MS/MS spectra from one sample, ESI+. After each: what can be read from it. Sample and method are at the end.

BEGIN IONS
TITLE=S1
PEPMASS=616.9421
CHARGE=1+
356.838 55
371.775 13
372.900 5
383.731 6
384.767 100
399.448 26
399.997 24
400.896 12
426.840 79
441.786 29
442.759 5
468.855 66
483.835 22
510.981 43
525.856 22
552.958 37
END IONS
Reads as inorganic or metal-containing ion. Elutes at 3032 s.

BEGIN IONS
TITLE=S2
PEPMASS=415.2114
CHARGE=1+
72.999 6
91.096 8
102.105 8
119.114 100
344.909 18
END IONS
Ion formula probably C24H31O6+. This scan alone may not settle the call. Much of the strong signal is not assigned to this ion. Elutes at 3032 s.

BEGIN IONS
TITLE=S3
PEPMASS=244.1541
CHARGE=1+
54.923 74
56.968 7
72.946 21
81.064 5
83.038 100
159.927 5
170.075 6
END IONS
The ion is C12H22NO4+. This scan alone may not settle the call. Elutes at 3032 s.

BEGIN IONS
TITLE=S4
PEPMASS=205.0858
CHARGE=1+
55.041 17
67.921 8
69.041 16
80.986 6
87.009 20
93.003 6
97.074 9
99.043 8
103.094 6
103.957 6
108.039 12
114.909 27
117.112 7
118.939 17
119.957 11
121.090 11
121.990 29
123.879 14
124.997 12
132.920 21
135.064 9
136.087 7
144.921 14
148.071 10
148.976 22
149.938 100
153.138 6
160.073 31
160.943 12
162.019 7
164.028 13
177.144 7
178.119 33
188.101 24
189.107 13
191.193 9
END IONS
Ion formula probably C12H13O3+. Much of the strong signal is not assigned to this ion. Elutes at 3032 s.

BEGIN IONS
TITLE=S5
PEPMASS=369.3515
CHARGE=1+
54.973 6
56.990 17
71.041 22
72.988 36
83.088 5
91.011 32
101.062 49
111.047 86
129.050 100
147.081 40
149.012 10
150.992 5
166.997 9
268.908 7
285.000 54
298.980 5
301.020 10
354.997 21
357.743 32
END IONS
Ion formula probably C27H45+. Possibly formed in the source. Much of the strong signal is not assigned to this ion. Elutes at 3032 s.

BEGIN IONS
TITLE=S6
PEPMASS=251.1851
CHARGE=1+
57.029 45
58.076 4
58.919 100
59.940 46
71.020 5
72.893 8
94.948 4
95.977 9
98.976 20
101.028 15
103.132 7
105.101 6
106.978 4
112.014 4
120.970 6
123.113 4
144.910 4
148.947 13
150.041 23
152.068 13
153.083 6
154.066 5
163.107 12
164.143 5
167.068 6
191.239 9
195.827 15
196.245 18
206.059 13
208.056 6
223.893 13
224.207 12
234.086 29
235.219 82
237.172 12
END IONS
Unassigned. Elutes at 3032 s.

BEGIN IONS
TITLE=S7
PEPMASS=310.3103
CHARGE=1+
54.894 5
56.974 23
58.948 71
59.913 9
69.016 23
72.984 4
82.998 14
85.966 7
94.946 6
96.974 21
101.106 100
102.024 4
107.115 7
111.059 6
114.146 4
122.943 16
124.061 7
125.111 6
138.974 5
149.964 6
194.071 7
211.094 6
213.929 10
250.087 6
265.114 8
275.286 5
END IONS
Ion formula probably C20H40NO+. Much of the strong signal is not assigned to this ion. Elutes at 3032 s.

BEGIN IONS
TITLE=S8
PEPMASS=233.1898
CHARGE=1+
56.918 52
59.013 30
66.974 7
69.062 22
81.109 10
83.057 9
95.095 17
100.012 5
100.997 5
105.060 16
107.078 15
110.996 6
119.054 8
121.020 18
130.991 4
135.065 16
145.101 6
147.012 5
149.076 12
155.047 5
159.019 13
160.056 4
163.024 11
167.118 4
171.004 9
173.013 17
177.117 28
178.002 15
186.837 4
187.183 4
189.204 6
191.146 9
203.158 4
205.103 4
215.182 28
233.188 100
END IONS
Unknown. Elutes at 3032 s.

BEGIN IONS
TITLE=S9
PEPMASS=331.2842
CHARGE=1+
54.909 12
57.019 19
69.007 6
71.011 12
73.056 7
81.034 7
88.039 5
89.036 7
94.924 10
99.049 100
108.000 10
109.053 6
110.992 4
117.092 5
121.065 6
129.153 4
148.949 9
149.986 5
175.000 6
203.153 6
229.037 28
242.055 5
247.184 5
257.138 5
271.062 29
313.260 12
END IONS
Unknown. Elutes at 3032 s.

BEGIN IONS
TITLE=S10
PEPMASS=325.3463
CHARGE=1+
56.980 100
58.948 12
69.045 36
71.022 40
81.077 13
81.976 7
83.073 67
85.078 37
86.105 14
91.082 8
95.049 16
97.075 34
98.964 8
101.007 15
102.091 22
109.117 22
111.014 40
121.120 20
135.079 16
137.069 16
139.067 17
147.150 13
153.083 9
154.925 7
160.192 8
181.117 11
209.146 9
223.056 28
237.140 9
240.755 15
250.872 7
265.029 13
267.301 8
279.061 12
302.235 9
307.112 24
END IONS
Not annotated. Elutes at 3033 s.

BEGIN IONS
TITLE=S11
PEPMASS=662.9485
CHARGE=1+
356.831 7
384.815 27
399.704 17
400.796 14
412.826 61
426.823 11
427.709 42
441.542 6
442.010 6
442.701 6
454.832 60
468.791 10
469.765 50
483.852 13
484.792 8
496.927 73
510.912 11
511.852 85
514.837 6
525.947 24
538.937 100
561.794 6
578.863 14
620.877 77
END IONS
Reads as inorganic or metal-containing ion. Elutes at 3033 s.

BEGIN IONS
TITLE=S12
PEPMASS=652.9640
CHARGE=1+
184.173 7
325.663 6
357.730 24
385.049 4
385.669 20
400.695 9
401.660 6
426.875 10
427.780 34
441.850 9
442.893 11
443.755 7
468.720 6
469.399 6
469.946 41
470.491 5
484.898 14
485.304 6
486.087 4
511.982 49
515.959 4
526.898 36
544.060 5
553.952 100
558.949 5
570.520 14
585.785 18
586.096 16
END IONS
Reads as inorganic or metal-containing ion. Elutes at 3033 s.

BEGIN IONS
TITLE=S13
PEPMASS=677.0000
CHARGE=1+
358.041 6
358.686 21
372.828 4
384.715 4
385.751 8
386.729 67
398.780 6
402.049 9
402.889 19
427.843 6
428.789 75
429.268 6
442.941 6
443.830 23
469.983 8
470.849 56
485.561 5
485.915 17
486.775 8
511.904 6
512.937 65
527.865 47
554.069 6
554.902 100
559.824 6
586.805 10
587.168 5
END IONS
Reads as inorganic or metal-containing ion. Elutes at 3033 s.

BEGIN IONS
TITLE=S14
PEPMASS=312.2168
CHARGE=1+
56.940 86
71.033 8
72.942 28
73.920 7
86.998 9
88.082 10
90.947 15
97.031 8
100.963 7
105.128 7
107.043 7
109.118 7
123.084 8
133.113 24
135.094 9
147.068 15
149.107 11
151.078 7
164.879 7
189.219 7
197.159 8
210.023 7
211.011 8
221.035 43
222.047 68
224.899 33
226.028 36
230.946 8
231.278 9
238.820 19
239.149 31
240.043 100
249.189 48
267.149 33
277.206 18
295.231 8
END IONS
Ion formula probably C17H30NO4+. Much of the strong signal is not assigned to this ion. Elutes at 3033 s.

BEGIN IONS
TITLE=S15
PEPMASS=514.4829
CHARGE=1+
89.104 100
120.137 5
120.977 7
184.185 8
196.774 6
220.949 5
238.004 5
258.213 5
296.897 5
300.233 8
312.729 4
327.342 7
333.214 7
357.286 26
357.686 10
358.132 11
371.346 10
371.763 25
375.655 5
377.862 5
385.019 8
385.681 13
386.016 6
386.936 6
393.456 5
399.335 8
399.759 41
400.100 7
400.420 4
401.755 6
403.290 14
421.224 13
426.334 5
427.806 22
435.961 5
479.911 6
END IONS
Ion formula probably C31H64NO4+. This scan alone may not settle the call. Much of the strong signal is not assigned to this ion. Elutes at 3033 s.

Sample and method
Organism: Homo sapiens
Mass spectrometer: Orbitrap Eclipse
Sample: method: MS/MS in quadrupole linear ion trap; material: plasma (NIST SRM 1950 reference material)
Dataset: Maximizing MS/MS Acquisition for Lipidomics Using Capillary Separation and Orbitrap Tribrid Mass Spectrometer
Accession: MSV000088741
